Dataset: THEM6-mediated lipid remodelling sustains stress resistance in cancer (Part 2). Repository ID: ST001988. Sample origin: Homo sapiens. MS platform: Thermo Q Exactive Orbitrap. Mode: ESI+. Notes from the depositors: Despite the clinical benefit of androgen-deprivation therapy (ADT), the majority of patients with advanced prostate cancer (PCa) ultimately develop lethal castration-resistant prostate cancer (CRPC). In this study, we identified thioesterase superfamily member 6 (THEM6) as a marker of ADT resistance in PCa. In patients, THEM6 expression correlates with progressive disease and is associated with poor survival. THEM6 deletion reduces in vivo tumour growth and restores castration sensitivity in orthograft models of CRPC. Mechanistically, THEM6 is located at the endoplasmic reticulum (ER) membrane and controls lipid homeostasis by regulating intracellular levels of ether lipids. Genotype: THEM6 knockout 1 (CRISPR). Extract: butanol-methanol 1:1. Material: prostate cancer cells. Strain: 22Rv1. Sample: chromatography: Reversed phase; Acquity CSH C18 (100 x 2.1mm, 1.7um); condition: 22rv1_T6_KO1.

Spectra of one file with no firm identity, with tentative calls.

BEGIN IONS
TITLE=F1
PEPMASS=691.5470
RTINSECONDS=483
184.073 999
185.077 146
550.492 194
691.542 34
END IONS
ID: Likely the lipid PC O-30:1 (C38H76NO7P, [M+H]+). The selected precursor is its M+1 isotope peak. Estimated probability 0.88.

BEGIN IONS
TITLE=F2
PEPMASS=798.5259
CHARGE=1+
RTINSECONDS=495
75.931 71
117.092 104 C6H13O2+
184.074 552
207.998 999 C3H8NNaO6P+
292.893 99
301.090 115
457.873 109
650.733 120
END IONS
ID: Likely formula C41H78NO10P ([M+Na]+, ion C41H78NNaO10P+). Estimated probability 0.72.

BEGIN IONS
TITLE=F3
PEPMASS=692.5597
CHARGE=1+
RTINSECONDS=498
184.074 999 C5H15NO4P+
END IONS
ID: Lipid PC O-30:0 (C38H78NO7P, [M+H]+); chains and positions are not fixed. Estimated probability 0.98.

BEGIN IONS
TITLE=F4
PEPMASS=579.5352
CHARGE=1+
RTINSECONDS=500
57.070 194 C4H9+
69.070 53 C5H9+
71.086 268 C5H11+
81.070 165 C6H9+
83.086 158 C6H11+
85.101 137 C6H13+
95.086 206 C7H11+
97.101 158 C7H13+
109.101 112 C8H13+
123.117 67 C9H15+
239.237 138 C16H31O+
267.266 37
519.970 39
579.535 999 C37H71O4+ precursor
END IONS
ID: Likely formula C37H72O5 ([M+H-H2O]+, ion C37H71O4+). Class: Glycerolipids. Estimated probability 0.84.

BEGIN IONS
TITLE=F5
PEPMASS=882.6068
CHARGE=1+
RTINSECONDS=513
107.817 38
108.390 38
185.734 35
236.502 39
290.403 49
301.034 38
605.551 999 C39H73O4+
710.463 45 C35H69NO11P+
END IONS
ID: Likely the lipid PI 36:1 (C45H85O13P, [M+NH4]+). Estimated probability 0.81.

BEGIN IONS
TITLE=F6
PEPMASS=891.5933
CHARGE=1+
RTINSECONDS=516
81.070 44 C6H9+
83.085 41 C6H11+
95.086 51 C7H11+
109.101 37
184.074 50
485.532 39
563.952 46
598.166 39
631.568 999 C41H75O4+
END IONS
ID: Tentatively the lipid PI 38:2 (C47H87O13P, [M+H]+). Estimated probability 0.62.

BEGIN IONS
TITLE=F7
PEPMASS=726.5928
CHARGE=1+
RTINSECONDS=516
252.268 107 C17H34N+
264.269 999 C18H34N+
494.325 77
546.524 401
585.525 140
END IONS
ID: Best ion formula, uncertain: C46H77N3NaO2+. Estimated probability 0.51.

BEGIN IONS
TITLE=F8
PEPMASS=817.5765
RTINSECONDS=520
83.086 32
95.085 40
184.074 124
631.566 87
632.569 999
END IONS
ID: Best ion formula, uncertain: C44H83NO10P+. The selected precursor is its M+1 isotope peak.

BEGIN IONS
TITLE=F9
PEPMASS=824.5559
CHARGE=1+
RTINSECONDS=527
86.097 86 C5H12N+
152.053 40
162.956 275 C2H5KO4P+
184.073 999
252.888 38
265.310 39
765.494 124
END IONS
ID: Best ion formula, uncertain: C44H84KNO8P+. Another ion of the same compound would help confirm this. Estimated probability 0.53.

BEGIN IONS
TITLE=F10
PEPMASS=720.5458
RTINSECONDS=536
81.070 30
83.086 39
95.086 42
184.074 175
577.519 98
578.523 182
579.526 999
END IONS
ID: Composition C39H77NO8P+; not identified further. Class: Glycerophospholipids. The selected precursor is its M+2 isotope peak. Estimated probability 0.90.

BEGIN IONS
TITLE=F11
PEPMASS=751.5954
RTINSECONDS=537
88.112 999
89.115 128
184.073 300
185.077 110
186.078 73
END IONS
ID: Low-mass fragments fit 88.112 C5H14N+. Ranked ion formulas (unconfirmed): C40H84N2O8P+ 0.27.

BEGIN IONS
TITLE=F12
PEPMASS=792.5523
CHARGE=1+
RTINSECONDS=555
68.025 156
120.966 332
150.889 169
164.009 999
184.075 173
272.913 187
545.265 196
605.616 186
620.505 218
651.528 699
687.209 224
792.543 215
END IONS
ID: Best ion formula, uncertain: C43H80NNaO8P+.

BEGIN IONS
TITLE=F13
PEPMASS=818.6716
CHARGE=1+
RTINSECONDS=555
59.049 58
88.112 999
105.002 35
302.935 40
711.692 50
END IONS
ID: Low-mass fragments fit 88.112 C5H14N+, 59.049 C3H7O+.

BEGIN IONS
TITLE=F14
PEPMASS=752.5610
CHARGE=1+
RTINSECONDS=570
67.054 70 C5H7+
88.112 999 C5H14N+
89.116 146
119.086 115 C9H11+
164.009 93
361.273 945 C23H37O3+
392.293 408 C20H43NO4P+
509.654 89
END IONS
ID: Best ion formula, uncertain: C43H79NO7P+. Another ion of the same compound would help confirm this. Estimated probability 0.69.

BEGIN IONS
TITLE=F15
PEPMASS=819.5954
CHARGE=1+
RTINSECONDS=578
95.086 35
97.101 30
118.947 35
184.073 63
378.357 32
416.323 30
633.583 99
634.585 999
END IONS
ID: Composition C44H85NO10P+; not identified further. The selected precursor is its M+1 isotope peak.
